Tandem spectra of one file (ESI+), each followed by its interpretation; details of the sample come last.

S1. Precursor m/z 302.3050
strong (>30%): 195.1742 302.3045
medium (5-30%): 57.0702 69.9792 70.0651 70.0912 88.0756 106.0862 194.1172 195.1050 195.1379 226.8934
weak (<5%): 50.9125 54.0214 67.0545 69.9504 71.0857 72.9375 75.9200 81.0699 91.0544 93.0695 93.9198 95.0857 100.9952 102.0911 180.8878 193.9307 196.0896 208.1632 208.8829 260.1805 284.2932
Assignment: Ion C18H40NO2+, likely [M+H]+ of C18H39NO2; structure open.

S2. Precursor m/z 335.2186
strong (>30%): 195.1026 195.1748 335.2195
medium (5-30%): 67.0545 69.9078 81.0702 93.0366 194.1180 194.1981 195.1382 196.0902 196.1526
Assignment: Ion formula probably C18H32NaO4+.

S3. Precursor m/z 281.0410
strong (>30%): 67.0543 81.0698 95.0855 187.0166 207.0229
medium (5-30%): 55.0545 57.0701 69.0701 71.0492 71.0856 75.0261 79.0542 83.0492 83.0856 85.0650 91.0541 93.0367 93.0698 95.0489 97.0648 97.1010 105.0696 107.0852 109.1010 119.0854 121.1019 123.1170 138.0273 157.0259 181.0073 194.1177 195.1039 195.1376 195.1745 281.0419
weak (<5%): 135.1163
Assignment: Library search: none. No formula scored well. By mass alone: 97.1010 C7H13+, 97.0648 C6H9O+, 95.0855 C7H11+, 93.0698 C7H9+, 91.0541 C7H7+, 85.0650 C5H9O+, 83.0856 C6H11+, 83.0492 C5H7O+, 81.0698 C6H9+, 79.0542 C6H7+, 71.0856 C5H11+, 71.0492 C4H7O+, 69.0701 C5H9+, 67.0543 C5H7+, 57.0701 C4H9+, 55.0545 C4H7+.

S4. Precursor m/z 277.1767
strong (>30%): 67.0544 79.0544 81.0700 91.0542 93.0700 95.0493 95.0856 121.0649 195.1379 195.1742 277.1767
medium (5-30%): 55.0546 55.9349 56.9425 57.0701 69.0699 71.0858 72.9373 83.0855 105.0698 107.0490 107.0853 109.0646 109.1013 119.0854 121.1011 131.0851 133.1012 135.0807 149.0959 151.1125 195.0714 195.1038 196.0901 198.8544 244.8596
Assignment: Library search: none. No formula scored well. By mass alone: 121.1011 C9H13+, 109.1013 C8H13+, 107.0853 C8H11+, 95.0856 C7H11+, 95.0493 C6H7O+, 93.0700 C7H9+, 83.0855 C6H11+, 81.0700 C6H9+, 79.0544 C6H7+, 71.0858 C5H11+, 69.0699 C5H9+, 67.0544 C5H7+, 57.0701 C4H9+, 55.0546 C4H7+.

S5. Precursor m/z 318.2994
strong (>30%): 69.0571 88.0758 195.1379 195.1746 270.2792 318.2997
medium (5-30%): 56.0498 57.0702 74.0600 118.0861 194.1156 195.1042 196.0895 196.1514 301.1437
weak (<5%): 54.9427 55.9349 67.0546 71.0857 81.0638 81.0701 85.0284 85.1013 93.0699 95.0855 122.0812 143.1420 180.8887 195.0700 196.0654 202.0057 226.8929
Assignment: Ion formula probably C18H40NO3+.
Fragment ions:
- 56.0498 C3H6N+
- 57.0702 C4H9+
- 71.0857 C5H11+
- 74.0600 C3H8NO+
- 88.0758 C4H10NO+
- 118.0861 C5H12NO2+
- 122.0812 C4H12NO3+
- 270.2792 C17H36NO+ (CH4O2 lost)
- 318.2997 precursor

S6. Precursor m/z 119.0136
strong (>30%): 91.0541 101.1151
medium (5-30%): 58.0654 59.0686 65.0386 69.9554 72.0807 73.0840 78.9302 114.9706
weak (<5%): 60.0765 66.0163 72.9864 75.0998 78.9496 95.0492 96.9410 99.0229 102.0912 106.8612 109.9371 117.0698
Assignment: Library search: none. No formula scored well.

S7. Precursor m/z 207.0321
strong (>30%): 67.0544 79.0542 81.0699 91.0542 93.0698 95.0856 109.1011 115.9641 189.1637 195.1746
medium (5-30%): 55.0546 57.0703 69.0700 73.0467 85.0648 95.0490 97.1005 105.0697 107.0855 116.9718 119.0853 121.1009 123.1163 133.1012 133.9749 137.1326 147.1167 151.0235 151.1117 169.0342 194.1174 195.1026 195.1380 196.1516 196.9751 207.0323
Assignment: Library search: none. No formula scored well. By mass alone: 95.0490 C6H7O+, 91.0542 C7H7+, 85.0648 C5H9O+, 81.0699 C6H9+, 79.0542 C6H7+, 69.0700 C5H9+, 67.0544 C5H7+, 57.0703 C4H9+, 55.0546 C4H7+. Often a marker: 91.0542 (benzyl or tropylium); isomers are possible.

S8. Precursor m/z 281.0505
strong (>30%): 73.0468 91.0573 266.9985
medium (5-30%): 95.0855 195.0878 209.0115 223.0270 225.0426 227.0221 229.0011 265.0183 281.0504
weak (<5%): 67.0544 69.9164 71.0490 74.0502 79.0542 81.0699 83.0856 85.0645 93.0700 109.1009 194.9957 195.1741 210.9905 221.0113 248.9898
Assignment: Reads as siloxane background ion.

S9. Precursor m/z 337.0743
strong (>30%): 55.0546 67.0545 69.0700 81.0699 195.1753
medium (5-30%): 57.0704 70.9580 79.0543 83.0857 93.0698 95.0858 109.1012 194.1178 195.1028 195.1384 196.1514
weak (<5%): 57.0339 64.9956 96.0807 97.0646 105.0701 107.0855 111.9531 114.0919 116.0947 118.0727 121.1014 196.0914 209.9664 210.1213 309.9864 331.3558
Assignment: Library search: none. No formula scored well. By mass alone: 109.1012 C8H13+, 95.0858 C7H11+, 93.0698 C7H9+, 83.0857 C6H11+, 81.0699 C6H9+, 79.0543 C6H7+, 69.0700 C5H9+, 67.0545 C5H7+, 57.0704 C4H9+, 55.0546 C4H7+.

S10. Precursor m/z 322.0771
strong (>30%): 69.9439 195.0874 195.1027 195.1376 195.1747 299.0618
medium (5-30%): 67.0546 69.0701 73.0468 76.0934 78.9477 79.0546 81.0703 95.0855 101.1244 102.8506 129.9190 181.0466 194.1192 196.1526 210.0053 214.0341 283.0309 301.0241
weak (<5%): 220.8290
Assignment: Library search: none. No formula scored well. By mass alone: 95.0855 C7H11+, 81.0703 C6H9+, 79.0546 C6H7+, 69.0701 C5H9+, 67.0546 C5H7+.

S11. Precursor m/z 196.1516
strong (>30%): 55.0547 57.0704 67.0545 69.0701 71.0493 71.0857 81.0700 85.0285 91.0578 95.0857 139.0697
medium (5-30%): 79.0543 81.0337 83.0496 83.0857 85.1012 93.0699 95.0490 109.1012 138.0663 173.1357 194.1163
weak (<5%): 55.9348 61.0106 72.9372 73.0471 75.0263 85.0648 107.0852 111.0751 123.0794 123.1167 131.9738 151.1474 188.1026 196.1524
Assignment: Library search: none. No formula scored well.

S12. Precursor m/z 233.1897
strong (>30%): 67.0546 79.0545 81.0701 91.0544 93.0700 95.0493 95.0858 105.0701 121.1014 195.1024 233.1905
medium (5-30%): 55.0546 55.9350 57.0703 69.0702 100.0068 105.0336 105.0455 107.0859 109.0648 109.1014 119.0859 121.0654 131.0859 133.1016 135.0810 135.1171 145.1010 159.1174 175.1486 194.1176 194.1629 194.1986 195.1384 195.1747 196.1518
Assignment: Composition C16H25O+; not identified further.
Fragment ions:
- 55.0546 C4H7+
- 57.0703 C4H9+
- 67.0546 C5H7+
- 69.0702 C5H9+
- 79.0545 C6H7+
- 81.0701 C6H9+
- 91.0544 C7H7+
- 93.0700 C7H9+
- 95.0493 C6H7O+
- 95.0858 C7H11+
- 105.0336 C7H5O+
- 105.0701 C8H9+
- 107.0859 C8H11+
- 109.0648 C7H9O+
- 109.1014 C8H13+
- 119.0859 C9H11+
- 121.0654 C8H9O+
- 121.1014 C9H13+
- 131.0859 C10H11+
- 133.1016 C10H13+
- 135.0810 C9H11O+ (C7H14 lost)
- 135.1171 C10H15+ (C6H10O lost)
- 145.1010 C11H13+ (C5H12O lost)
- 159.1174 C12H15+ (C4H10O lost)
- 175.1486 C13H19+ (C3H6O lost)
- 195.1747 C13H23O+ (C3H2 lost)
- 233.1905 precursor

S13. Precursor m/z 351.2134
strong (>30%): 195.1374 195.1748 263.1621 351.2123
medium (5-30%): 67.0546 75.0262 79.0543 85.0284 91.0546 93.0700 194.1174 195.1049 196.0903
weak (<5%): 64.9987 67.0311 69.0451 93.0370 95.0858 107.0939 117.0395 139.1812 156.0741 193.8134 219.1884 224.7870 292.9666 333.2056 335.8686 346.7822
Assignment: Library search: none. No formula scored well. By mass alone: 93.0700 C7H9+, 91.0546 C7H7+, 85.0284 C4H5O2+, 79.0543 C6H7+, 67.0546 C5H7+.

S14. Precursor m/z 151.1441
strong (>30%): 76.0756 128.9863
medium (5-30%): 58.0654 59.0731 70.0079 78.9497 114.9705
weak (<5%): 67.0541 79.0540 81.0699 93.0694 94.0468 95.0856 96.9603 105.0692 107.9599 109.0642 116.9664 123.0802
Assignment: Ion formula probably C6H19N2O2+. This spectrum alone may not be enough to confirm it.
Fragment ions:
- 58.0654 C3H8N+ (C3H11NO2 lost)
- 76.0756 C3H10NO+ (C3H9NO lost)

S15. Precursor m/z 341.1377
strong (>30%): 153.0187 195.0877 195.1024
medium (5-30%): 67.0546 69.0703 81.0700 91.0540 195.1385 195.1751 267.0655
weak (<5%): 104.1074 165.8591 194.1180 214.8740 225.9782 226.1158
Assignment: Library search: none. No formula scored well. By mass alone: 91.0540 C7H7+, 81.0700 C6H9+, 69.0703 C5H9+, 67.0546 C5H7+.

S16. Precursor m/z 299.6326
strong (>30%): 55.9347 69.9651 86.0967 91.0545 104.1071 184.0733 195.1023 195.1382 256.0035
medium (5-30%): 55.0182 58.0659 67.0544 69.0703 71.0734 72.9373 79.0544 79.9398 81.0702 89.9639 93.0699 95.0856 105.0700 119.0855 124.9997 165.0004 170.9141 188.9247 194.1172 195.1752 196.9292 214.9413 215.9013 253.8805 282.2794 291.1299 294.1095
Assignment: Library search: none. No formula scored well. By mass alone: 95.0856 C7H11+, 93.0699 C7H9+, 91.0545 C7H7+, 86.0967 C5H12N+, 81.0702 C6H9+, 79.0544 C6H7+, 69.0703 C5H9+, 67.0544 C5H7+, 58.0659 C3H8N+, 55.0182 C3H3O+. Often a marker: 91.0545 (benzyl or tropylium); isomers are possible.
